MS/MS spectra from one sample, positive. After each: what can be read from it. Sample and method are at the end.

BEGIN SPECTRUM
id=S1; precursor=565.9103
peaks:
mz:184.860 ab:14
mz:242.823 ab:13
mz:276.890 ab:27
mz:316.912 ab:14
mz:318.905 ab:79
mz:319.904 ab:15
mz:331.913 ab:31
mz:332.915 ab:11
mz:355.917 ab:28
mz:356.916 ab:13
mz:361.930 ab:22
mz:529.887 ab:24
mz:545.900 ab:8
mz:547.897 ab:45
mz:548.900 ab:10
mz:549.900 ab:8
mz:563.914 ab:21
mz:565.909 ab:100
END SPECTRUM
Likely inorganic or metal-containing ion. Elutes at 9.3 min.

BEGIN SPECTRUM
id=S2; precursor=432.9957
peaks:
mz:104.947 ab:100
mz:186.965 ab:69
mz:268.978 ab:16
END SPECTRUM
Likely inorganic or metal-containing ion. Elutes at 9.4 min.

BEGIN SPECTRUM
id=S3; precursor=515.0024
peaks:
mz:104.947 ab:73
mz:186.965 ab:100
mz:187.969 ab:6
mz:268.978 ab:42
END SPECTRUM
Likely inorganic or metal-containing ion. Elutes at 9.4 min.

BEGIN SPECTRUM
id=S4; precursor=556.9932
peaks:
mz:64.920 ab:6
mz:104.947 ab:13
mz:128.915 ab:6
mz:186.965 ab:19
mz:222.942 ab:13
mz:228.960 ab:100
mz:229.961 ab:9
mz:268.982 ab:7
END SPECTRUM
Likely inorganic or metal-containing ion. Elutes at 9.5 min.

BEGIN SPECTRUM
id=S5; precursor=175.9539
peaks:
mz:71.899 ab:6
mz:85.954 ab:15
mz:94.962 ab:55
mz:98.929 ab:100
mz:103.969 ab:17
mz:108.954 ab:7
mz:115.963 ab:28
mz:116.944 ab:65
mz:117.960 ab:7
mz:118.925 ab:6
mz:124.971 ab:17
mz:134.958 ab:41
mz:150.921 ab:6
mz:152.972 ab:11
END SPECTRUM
Likely inorganic or metal-containing ion. Elutes at 9.6 min.

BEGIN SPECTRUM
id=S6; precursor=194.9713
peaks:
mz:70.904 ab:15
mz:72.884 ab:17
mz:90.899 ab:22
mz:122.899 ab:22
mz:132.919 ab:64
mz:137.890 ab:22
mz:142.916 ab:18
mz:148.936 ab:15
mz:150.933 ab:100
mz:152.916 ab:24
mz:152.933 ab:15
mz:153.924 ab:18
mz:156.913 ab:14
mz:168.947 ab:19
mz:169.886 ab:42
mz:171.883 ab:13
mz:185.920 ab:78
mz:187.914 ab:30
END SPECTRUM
Likely inorganic or metal-containing ion. Elutes at 9.6 min.

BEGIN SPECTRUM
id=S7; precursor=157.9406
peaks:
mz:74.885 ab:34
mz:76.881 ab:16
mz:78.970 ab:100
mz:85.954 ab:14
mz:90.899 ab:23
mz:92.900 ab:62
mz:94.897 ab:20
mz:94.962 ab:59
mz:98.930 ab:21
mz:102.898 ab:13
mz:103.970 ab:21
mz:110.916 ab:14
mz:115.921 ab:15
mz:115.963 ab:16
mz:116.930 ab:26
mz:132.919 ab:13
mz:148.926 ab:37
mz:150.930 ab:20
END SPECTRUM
Likely inorganic or metal-containing ion. Elutes at 9.6 min.

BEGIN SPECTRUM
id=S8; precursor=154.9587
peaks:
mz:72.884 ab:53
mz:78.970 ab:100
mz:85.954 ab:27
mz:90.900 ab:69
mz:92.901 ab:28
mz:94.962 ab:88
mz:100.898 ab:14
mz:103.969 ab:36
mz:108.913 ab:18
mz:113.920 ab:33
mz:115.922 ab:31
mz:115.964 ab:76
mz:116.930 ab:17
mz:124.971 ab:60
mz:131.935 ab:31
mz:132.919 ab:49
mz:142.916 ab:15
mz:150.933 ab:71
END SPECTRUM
Likely inorganic or metal-containing ion. Elutes at 9.6 min.

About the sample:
Mass spectrometer: impact HD
Treatment: coffee extract
Time: 48 h
Medium: diluted BHI
Extract: 50% methanol-water
Run type: medium control
Setting: anaerobic
Dataset: Human Gut Bacteria Pilot Biotransformation
